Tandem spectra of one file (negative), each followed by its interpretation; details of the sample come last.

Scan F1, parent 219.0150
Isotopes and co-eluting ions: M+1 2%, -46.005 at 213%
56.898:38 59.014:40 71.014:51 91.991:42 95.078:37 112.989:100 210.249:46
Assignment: Best ion formula, uncertain: C7H7O8-. Eluted at 7.4 min. Collision energy 53.

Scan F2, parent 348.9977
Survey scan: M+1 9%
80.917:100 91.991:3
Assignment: Likely inorganic or metal-containing ion. Estimated probability 0.65. Eluted at 7.4 min. Collision energy 53.

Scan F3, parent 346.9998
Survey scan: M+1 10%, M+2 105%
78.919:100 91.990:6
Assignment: Formula candidates: C16H10BrF2N2- (score 0.30, explains 53%). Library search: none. Eluted at 7.4 min. Collision energy 53.

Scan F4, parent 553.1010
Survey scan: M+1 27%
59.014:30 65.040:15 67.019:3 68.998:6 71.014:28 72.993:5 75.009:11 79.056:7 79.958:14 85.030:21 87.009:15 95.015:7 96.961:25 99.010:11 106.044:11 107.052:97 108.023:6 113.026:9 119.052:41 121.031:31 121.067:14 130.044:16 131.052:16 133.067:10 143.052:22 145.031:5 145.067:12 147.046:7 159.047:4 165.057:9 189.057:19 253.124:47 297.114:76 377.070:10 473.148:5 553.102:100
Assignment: Likely formula C24H26O13S ([M-H]-, ion C24H25O13S-). Estimated probability 0.74. Eluted at 7.4 min. Collision energy 53.
Peak assignments: 553.102 C24H25O13S- precursor | 377.070 C18H17O7S- | 297.114 C18H17O4- | 253.124 C17H17O2- | 165.057 C9H9O3- | 99.010 C4H3O3- | 96.961 HO4S- | 95.015 C5H3O2- | 87.009 C3H3O3- | 85.030 C4H5O2- | 79.056 C6H7- | 75.009 C2H3O3- | 72.993 C2HO3- | 71.014 C3H3O2- | 68.998 C3HO2- | 65.040 C5H5- | 59.014 C2H3O2-

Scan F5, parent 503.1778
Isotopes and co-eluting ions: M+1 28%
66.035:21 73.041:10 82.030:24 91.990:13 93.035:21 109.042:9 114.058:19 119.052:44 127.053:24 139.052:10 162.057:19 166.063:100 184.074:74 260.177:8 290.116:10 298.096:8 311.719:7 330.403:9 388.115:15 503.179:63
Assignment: Low-mass fragments fit 82.030 C4H4NO-, 73.041 C2H5N2O-, 66.035 C4H4N-. Formula: undetermined. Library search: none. Eluted at 7.5 min. Collision energy 53.

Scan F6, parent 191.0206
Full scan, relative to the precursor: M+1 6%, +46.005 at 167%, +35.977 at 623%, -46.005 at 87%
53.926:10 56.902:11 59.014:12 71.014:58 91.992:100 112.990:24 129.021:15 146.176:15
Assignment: Low-mass fragments fit 71.014 C3H3O2-, 59.014 C2H3O2-. Formula: undetermined. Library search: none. Eluted at 7.5 min. Collision energy 53.

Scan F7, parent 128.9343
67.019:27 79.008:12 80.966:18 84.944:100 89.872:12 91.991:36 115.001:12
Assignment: Likely inorganic or metal-containing ion. A better scan would help confirm this. Estimated probability 0.78. The spectrum may be mixed. Eluted at 7.5 min. Collision energy 53.

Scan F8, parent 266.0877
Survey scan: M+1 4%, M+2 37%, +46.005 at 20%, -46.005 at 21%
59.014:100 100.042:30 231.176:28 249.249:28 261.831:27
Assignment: Best ion formula, uncertain: C9H16NO8-. Eluted at 7.5 min. Collision energy 53.

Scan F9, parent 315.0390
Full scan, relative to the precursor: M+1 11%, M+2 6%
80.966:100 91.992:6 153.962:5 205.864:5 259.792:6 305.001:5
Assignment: Best ion formula, uncertain: C9H15O10S-. This ion alone may not settle the call. Estimated probability 0.55. Eluted at 7.5 min. Collision energy 53.
Peak assignments: 80.966 HO3S-

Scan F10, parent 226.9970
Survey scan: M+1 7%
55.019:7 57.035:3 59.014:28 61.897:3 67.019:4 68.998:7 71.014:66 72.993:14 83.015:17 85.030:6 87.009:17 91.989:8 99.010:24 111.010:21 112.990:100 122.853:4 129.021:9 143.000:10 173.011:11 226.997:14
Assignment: Low-mass fragments fit 72.993 C2HO3-, 71.014 C3H3O2-, 59.014 C2H3O2-, 55.019 C3H3O-. Formula: undetermined. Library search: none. Eluted at 7.6 min. Collision energy 53.

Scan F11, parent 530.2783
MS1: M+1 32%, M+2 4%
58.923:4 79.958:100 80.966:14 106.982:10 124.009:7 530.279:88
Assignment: Likely formula C26H45NO8S ([M-H]-, ion C26H44NO8S-). Class: Steroids and steroid derivatives. Estimated probability 0.83. Eluted at 7.6 min. Collision energy 53.
Peak assignments: 530.279 C26H44NO8S- precursor | 80.966 HO3S-

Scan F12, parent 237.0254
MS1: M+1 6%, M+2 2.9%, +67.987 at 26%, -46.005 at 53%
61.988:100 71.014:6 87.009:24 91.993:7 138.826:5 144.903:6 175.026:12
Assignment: Best ion formula, uncertain: C7H9O9-. This ion alone may not settle the call. Much of the strong signal is not assigned to this ion. Eluted at 7.6 min. Collision energy 53.

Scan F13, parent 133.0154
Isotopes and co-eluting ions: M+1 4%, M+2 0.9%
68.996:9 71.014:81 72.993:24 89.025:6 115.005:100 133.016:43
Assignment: Best ion formula, uncertain: C5HN4O-. A better scan would help confirm this. Eluted at 7.6 min. Collision energy 53.

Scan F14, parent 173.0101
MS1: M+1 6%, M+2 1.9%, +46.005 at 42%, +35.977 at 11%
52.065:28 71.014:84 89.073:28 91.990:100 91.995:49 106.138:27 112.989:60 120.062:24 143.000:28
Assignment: Precursor loses CH2O to 143.000, C2H4O2 to 112.989. Low-mass fragments fit 71.014 C3H3O2-. Formula: undetermined. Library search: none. Eluted at 7.6 min. Collision energy 53.

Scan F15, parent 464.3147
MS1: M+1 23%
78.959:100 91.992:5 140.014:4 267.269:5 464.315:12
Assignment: Likely formula C23H48NO6P ([M-H]-, ion C23H47NO6P-). Estimated probability 0.99. Eluted at 7.6 min. Collision energy 53.
Peak assignments: 464.315 C23H47NO6P- precursor | 267.269 C18H35O- | 78.959 O3P-

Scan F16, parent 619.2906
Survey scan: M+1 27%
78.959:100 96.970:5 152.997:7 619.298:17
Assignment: A weak lead: LPI 20:4, C29H49O12P, [M-H]-. Estimated probability 0.56. Eluted at 7.6 min. Collision energy 53.
Peak assignments: 96.970 H2O4P- | 78.959 O3P-

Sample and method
Organism: Mus musculus
Mass spectrometer: Thermo Q Exactive Orbitrap
This injection: material: duodenum intestinal content; dose: 3 µg per mouse; time: 4 h after injection; treatment: intracerebroventricular leptin; chromatography: HILIC; Merck SeQuant ZIC-HILIC (150 x 2.1 mm, 5 µm); treatment group: Leptin
Project: Rapid modulation of gut microbiota composition by hypothalamic circuits in mice
